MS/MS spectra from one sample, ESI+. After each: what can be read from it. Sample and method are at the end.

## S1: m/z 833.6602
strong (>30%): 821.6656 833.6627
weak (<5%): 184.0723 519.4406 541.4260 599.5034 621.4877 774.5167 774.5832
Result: Best ion formula, uncertain: C52H90NaO6+. Eluted at 9.7 min.

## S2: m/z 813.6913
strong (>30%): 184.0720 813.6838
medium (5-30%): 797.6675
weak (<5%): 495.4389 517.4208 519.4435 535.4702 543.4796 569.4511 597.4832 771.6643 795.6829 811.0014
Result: Probably SM 42:2;O2, C47H93N2O6P, as [M+H]+. This scan alone may not settle the call. (p = 0.75). Eluted at 9.8 min.
Peaks: 184.0720: C5H15NO4P+ | 771.6643: C46H92O6P+ | 813.6838: C47H94N2O6P+ precursor

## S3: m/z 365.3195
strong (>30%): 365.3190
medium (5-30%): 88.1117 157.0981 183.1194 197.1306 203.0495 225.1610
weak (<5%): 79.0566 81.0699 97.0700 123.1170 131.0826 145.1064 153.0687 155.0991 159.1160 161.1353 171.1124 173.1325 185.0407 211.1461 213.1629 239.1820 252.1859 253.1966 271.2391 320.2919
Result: Fragments with one fitting formula: 173.1325 C13H17+, 159.1160 C12H15+, 123.1170 C9H15+, 88.1117 C5H14N+, 81.0699 C6H9+. No confident formula. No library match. Eluted at 9.9 min.

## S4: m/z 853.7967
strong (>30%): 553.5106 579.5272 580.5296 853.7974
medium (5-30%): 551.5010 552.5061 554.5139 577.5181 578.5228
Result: Best ion formula, uncertain: C52H105N2O6+. This ion alone may not settle the call. (p = 0.64). Eluted at 10.6 min.
Peaks: 551.5010: C35H67O4+ | 554.5139: C34H68NO4+ | 577.5181: C32H69N2O6+ | 580.5296: C36H70NO4+ | 853.7974: C52H105N2O6+ precursor

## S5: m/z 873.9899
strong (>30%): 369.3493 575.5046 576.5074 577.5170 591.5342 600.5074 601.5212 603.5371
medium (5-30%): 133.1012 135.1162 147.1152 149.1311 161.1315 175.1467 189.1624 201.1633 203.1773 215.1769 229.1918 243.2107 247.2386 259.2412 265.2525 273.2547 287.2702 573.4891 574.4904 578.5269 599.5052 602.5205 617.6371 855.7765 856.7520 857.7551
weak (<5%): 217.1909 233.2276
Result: Fragments with one fitting formula: 135.1162 C10H15+, 133.1012 C10H13+. No confident formula. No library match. Eluted at 10.6 min.

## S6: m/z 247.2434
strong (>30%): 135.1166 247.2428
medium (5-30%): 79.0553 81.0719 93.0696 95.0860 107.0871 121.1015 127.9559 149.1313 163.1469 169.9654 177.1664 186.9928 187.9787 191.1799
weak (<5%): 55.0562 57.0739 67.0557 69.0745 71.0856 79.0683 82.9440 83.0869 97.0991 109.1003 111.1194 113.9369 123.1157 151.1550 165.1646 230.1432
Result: Ion formula C18H31+; adduct and structure open. Eluted at 10.7 min.

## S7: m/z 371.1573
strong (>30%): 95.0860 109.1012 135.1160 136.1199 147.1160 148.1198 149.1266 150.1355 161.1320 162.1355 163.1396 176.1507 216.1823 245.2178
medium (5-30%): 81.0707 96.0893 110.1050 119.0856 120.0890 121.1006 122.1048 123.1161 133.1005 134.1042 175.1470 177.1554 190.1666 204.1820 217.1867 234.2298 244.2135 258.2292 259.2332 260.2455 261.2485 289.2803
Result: Fragments with one fitting formula: 161.1320 C12H17+, 147.1160 C11H15+, 133.1005 C10H13+, 123.1161 C9H15+, 121.1006 C9H13+, 119.0856 C9H11+, 109.1012 C8H13+, 95.0860 C7H11+, 81.0707 C6H9+. No confident formula. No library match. Eluted at 10.9 min.

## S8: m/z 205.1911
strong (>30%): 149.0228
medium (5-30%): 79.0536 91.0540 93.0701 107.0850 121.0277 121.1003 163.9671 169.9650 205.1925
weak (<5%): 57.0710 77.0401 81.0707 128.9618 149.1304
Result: No confident formula. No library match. Eluted at 11.0 min.

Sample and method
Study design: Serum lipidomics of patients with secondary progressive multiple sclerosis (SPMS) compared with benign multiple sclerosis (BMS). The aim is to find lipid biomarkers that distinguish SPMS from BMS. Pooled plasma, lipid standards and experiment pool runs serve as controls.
Preparation in this study: Serum lipid extraction.
Method: LC-QTOF positive mode
Run type: pooled QC
Title: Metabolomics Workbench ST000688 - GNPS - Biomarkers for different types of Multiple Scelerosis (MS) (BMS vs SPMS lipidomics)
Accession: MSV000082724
